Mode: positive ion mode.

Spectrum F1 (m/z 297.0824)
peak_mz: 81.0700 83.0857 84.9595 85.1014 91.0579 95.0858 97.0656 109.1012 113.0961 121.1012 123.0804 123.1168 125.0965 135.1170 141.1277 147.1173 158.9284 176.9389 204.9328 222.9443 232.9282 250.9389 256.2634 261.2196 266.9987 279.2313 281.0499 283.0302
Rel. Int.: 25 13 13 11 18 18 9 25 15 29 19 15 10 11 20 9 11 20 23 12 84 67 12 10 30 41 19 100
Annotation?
Unknown. RT = 10.0 min

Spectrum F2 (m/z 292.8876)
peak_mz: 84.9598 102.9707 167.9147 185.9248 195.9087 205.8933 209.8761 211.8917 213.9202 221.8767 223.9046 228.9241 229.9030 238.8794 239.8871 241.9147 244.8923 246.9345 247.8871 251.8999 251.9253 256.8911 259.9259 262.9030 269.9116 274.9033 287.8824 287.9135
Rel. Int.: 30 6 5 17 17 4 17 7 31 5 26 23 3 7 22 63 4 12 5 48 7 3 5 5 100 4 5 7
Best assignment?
Likely inorganic or metal-containing ion. RT = 0.6 min

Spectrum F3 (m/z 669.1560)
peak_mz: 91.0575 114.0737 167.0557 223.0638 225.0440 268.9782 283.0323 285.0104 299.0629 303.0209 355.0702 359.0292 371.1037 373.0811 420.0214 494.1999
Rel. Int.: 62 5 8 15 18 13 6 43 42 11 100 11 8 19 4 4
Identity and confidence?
Likely siloxane background ion. RT = 11.3 min

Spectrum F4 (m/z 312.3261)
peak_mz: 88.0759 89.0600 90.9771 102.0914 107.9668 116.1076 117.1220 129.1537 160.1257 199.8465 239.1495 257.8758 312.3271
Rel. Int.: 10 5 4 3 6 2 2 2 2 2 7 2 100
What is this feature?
C20H42NO+; most likely C20H41NO as [M+H]+. No structure assigned. RT = 12.6 min

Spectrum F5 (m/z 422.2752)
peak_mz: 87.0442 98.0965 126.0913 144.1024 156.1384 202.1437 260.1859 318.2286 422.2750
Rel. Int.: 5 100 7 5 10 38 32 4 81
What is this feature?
Candidate ion formulas, none certain: C20H40NO8+, score 0.90. Under C20H40NO8+: peaks explained: 318.2286 C16H32NO5+, 260.1859 C13H26NO4+, 202.1437 C10H20NO3+, 156.1384 C9H18NO+, 87.0442 C4H7O2+. RT = 6.2 min

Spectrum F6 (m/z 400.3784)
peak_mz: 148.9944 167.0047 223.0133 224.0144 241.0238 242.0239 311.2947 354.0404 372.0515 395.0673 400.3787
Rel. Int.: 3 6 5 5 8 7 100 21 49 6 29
ann: - - - - - - [C20H39O2+] - - - [C24H50NO3+ precursor]
What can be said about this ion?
C24H50NO3+; most likely C24H50NO3 as [M]+. No structure assigned. RT = 9.9 min.
Structure candidates for C24H50NO3 [M]+, most likely first: 0.44 2-hydroxyethyl-dimethyl-(2-octadecanoyloxyethyl)azanium, CCCCCCCCCCCCCCCCCC(=O)OCC[N+](C)(C)CCO | 0.56 something else

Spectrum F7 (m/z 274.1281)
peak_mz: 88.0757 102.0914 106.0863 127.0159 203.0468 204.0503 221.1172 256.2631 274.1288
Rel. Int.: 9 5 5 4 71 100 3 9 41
ann: - - - - - [C7H10NO6+] - - [C12H20NO6+ precursor]
Best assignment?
Best ion formula, uncertain: C12H20NO6+. This spectrum alone may not be enough to confirm it. RT = 9.9 min

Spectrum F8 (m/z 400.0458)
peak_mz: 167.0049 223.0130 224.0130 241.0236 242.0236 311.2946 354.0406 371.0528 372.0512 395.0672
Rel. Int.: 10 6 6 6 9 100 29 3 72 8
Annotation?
Precursor loses CO to 372.0512, CH2O2 to 354.0406. RT = 9.9 min

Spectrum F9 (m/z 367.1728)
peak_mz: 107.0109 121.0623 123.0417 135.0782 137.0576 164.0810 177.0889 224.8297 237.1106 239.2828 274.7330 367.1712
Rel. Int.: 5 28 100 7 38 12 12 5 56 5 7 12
ann: [C4H4NaO2+] [C6H10NaO+] [C5H8NaO2+] [C7H12NaO+] [C6H10NaO2+] - [C9H14NaO2+] - [C11H18NaO4+] - - [C17H28NaO7+ precursor]
What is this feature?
Best ion formula, uncertain: C17H28NaO7+. RT = 9.4 min

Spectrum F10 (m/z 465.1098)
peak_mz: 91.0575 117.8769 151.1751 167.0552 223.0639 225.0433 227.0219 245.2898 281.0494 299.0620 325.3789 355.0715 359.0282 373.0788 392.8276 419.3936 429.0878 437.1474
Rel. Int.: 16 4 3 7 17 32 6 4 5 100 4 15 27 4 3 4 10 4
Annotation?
Likely siloxane background ion. RT = 10.3 min

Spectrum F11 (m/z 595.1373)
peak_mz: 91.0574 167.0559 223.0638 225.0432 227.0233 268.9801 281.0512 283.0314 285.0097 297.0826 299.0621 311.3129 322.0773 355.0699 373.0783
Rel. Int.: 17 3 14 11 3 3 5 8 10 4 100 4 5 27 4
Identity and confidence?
Likely siloxane background ion. RT = 11.3 min

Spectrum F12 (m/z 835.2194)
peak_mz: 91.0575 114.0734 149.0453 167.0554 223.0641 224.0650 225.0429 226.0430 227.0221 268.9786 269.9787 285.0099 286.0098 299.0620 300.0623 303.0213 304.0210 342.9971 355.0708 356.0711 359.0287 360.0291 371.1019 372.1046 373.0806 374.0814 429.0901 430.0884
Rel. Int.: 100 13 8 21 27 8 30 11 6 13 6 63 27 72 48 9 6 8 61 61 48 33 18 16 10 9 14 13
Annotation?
Likely siloxane background ion. RT = 11.0 min

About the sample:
Source given for the study: environmental samples
Acquired on: Q Exactive
This injection: method: C18 reverse phase, Q Exactive, positive ESI; material: dissolved organic matter from seawater (PPL extract); extract: solid phase extraction (PPL), methanol; setting: oxycline
Dataset: Lab ETNP 2017 and 2018
